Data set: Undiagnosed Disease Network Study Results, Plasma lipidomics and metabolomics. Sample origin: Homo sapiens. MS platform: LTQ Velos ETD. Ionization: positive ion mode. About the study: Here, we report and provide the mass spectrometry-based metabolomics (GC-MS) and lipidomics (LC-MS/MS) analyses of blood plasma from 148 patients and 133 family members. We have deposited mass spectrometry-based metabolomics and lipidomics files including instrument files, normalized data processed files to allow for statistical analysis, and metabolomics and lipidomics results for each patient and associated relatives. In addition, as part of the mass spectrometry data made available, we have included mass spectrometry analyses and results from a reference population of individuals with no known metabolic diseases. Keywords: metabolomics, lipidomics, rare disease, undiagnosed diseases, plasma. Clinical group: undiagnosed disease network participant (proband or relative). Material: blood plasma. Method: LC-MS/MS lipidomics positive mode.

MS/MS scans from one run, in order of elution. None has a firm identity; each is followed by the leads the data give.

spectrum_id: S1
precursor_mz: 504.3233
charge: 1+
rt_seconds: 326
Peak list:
319.1090/6 (C17H20O4P+)
375.1724/100 (C21H28O4P+)
431.2347/68 (C25H36O4P+ (C4H11N lost))
487.2978/22 (C29H44O4P+ (NH3 lost))
Annotation: Ion formula probably C29H47NO4P+.
Structure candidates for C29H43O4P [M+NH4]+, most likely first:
- 47% CC(C)(C)c1cc2c(c(C(C)(C)C)c1)OP(=O)(O)Oc1c(cc(C(C)(C)C)cc1C(C)(C)C)C2
- 53% other

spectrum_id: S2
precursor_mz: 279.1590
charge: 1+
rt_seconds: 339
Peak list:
149.0234/100 (C8H5O3+)
229.9240/18
239.9221/8
249.9035/3
Annotation: Likely formula C16H22O4 ([M+H]+, ion C16H23O4+). Likely class: Benzene and substituted derivatives.
Structure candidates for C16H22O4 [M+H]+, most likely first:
- 30% Dibutyl phthalate, CCCCOC(=O)c1ccccc1C(=O)OCCCC
- 8% Diisobutyl phthalate, CC(C)COC(=O)c1ccccc1C(=O)OCC(C)C
- 5% MEHP, CCCCC(CC)COC(=O)c1ccccc1C(=O)O
- 5% Octyl hydrogen phthalate, CCCCCCCCOC(=O)c1ccccc1C(=O)O
- 52% other

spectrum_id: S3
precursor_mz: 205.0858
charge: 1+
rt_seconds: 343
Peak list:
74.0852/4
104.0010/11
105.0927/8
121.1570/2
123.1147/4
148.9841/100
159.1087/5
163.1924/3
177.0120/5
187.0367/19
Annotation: Ion formula probably C12H13O3+. This scan alone may not settle the call. Some main peaks are unassigned, so the spectrum may be mixed.

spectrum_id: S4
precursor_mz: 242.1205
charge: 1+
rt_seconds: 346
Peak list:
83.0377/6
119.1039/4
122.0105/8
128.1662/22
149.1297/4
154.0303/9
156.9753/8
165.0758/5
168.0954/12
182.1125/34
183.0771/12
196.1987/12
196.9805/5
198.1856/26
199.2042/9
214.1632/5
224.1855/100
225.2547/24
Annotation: Ion formula probably C12H20NO2S+. This scan alone may not settle the call. Some main peaks are unassigned, so the spectrum may be mixed.

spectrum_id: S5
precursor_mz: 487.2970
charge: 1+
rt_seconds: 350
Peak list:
319.1094/17 (C17H20O4P+)
375.1723/100 (C21H28O4P+)
431.2345/15 (C25H36O4P+ (C4H8 lost))
Annotation: [M+H]+ of C29H43O4P; best candidate, uncertain: CC(C)(C)c1cc2c(c(C(C)(C)C)c1)OP(=O)(O)Oc1c(cc(C(C)(C)C)cc1C(C)(C)C)C2. Likely class: Organic phosphoric acids and derivatives.
Structure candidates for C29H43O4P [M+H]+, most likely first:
- 54% CC(C)(C)c1cc2c(c(C(C)(C)C)c1)OP(=O)(O)Oc1c(cc(C(C)(C)C)cc1C(C)(C)C)C2
- 4% CC(C)(C)c1ccc2c(C(C)(C)C)c1Cc1c(C(C)(C)C)ccc(c1C(C)(C)C)OP(=O)(O)O2
- 4% COP1(=O)Oc2c(cc(C(C)(C)C)cc2C(C)(C)C)-c2cc(C(C)(C)C)cc(C(C)(C)C)c2O1
- 4% CC(C)(C)c1cc2c(c(C(C)(C)C)c1)Cc1c(cc(C(C)(C)C)cc1C(C)(C)C)OP(=O)(O)O2
- 34% other

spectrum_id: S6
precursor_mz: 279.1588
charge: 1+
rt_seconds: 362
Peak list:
95.0852/3
109.1011/3
123.1170/2
149.0233/100 (C8H5O3+)
229.9236/14
239.9029/2
239.9212/6
261.2225/3
279.1573/3 (C16H23O4+ (precursor))
Annotation: Tentatively Dibutyl phthalate, CCCCOC(=O)c1ccccc1C(=O)OCCCC or a related isomer (C16H22O4, [M+H]+). Likely class: Benzene and substituted derivatives.
Structure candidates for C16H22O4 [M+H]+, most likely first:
- 51% Dibutyl phthalate, CCCCOC(=O)c1ccccc1C(=O)OCCCC
- 7% Diisobutyl phthalate, CC(C)COC(=O)c1ccccc1C(=O)OCC(C)C
- 5% MEHP, CCCCC(CC)COC(=O)c1ccccc1C(=O)O
- 37% other

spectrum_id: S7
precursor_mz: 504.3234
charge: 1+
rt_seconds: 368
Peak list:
319.1092/6 (C17H20O4P+)
375.1721/100 (C21H28O4P+)
431.2344/71 (C25H36O4P+ (C4H11N lost))
467.3881/2
468.3940/2
486.4013/2
487.2971/26 (C29H44O4P+ (NH3 lost))
Annotation: Ion formula probably C29H47NO4P+.
Structure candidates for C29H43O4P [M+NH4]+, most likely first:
- 47% CC(C)(C)c1cc2c(c(C(C)(C)C)c1)OP(=O)(O)Oc1c(cc(C(C)(C)C)cc1C(C)(C)C)C2
- 53% other

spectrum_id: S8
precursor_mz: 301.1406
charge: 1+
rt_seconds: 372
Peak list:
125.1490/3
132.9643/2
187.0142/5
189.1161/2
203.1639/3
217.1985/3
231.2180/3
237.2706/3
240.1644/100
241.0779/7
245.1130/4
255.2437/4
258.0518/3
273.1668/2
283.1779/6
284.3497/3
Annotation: Composition C16H22NaO4+; not identified further. Another ion of the same compound would help confirm this. Some main peaks are unassigned, so the spectrum may be mixed.

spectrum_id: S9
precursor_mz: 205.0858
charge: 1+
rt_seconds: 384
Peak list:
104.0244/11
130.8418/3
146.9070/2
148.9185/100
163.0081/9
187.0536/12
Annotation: Ion formula probably C12H13O3+. This scan alone may not settle the call. Some main peaks are unassigned, so the spectrum may be mixed.

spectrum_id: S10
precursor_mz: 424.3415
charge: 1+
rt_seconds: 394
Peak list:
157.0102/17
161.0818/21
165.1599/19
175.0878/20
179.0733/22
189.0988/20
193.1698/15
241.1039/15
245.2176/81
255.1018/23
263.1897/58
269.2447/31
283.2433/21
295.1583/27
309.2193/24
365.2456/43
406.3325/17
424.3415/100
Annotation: Ion formula probably C25H46NO4+. This scan alone may not settle the call. Some main peaks are unassigned, so the spectrum may be mixed.

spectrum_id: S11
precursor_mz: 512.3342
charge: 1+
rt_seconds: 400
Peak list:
104.1069/73 (C5H14NO+)
124.9998/2
184.0735/100 (C5H15NO4P+)
258.1103/5 (C8H21NO6P+)
329.2686/3
494.3252/11 (C24H49NO7P+ (H2O lost))
512.3347/44 (C24H51NO8P+ (precursor))
Annotation: A weak lead: LPC 16:0;O, C24H50NO8P, [M+H]+.

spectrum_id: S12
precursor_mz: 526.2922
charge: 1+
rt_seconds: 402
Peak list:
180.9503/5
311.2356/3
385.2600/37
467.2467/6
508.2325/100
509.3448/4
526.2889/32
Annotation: Ion formula probably C27H45NO7P+. This scan alone may not settle the call. Some main peaks are unassigned, so the spectrum may be mixed.

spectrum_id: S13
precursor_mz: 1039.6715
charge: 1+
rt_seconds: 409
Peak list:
104.1069/55 (C5H14NO+)
124.9999/3
184.0735/95 (C5H15NO4P+)
258.1104/3
337.2743/3
502.3301/17
520.3405/100
521.3423/8
Annotation: Ion formula probably C52H101N2O14P2+. Likely class: Glycerophospholipids.

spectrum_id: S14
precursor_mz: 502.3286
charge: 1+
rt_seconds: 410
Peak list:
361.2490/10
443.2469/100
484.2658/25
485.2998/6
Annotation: Ion formula probably C26H49NO6P+. This scan alone may not settle the call.

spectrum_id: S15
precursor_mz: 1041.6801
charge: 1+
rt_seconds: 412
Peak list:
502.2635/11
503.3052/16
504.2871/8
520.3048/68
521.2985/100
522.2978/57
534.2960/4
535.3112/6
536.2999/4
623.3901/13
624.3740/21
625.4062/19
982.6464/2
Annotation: Ion formula probably C52H101N2O14P2+. The selected precursor is its M+2 isotope peak.

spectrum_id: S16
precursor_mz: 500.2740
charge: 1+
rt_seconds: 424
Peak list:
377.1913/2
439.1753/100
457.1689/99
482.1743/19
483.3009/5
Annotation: Composition C23H44NNaO7P+; not identified further. This scan alone may not settle the call. Some main peaks are unassigned, so the spectrum may be mixed.

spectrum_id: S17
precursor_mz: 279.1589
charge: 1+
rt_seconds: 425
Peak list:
95.0854/5 (C7H11+)
109.1011/4
123.1174/2
137.1327/4
149.0234/100 (C8H5O3+)
229.9226/4
Annotation: Tentatively Dibutyl phthalate, CCCCOC(=O)c1ccccc1C(=O)OCCCC or a related isomer (C16H22O4, [M+H]+). Likely class: Benzene and substituted derivatives.
Structure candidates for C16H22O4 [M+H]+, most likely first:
- 51% Dibutyl phthalate, CCCCOC(=O)c1ccccc1C(=O)OCCCC
- 7% Diisobutyl phthalate, CC(C)COC(=O)c1ccccc1C(=O)OCC(C)C
- 5% MEHP, CCCCC(CC)COC(=O)c1ccccc1C(=O)O
- 37% other

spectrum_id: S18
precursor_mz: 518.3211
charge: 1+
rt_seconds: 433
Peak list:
104.1068/2
146.9819/100 (C2H5NaO4P+)
313.2739/70 (C19H37O3+)
335.2555/3
459.2487/100 (C21H41NaO7P+ (C3H9N lost))
518.3226/21 (C24H50NNaO7P+ (precursor))
Annotation: A weak lead: LPC 16:0, C24H50NO7P, [M+Na]+.

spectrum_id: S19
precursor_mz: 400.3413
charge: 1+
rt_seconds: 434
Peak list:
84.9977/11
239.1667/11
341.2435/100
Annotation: Ion formula probably C23H46NO4+. Some main peaks are unassigned, so the spectrum may be mixed.

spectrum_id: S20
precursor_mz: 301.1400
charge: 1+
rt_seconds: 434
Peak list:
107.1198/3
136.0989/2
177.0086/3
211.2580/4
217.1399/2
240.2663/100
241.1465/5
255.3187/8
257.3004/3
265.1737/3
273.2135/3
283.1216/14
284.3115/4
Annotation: Composition C16H22NaO4+; not identified further. Another ion of the same compound would help confirm this. Some main peaks are unassigned, so the spectrum may be mixed.

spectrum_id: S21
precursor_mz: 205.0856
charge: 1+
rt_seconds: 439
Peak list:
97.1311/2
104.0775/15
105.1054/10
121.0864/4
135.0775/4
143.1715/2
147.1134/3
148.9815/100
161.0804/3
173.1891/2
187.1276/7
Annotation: Ion formula probably C12H13O3+. This scan alone may not settle the call. Some main peaks are unassigned, so the spectrum may be mixed.

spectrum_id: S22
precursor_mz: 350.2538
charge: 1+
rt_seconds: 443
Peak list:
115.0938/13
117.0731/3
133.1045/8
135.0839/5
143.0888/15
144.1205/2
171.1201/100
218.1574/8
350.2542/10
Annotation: Formula candidates: C18H40NOS2+, score 0.18.

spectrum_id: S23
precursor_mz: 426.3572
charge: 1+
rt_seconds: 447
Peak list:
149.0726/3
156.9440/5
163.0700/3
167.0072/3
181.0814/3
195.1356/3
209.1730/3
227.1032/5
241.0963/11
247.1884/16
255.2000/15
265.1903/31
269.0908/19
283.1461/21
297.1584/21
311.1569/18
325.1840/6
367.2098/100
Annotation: Ion formula probably C25H48NO4+. This scan alone may not settle the call. Some main peaks are unassigned, so the spectrum may be mixed.

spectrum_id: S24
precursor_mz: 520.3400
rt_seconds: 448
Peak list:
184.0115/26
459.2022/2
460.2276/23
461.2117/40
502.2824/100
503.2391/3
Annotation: Composition C26H51NO7P+; not identified further. This scan alone may not settle the call. Some main peaks are unassigned, so the spectrum may be mixed.

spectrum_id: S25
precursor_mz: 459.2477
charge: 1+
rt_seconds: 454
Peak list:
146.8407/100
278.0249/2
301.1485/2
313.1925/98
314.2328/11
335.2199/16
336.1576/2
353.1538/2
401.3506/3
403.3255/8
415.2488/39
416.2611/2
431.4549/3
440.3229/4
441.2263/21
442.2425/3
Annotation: Ion formula probably C21H41NaO7P+. This scan alone may not settle the call.
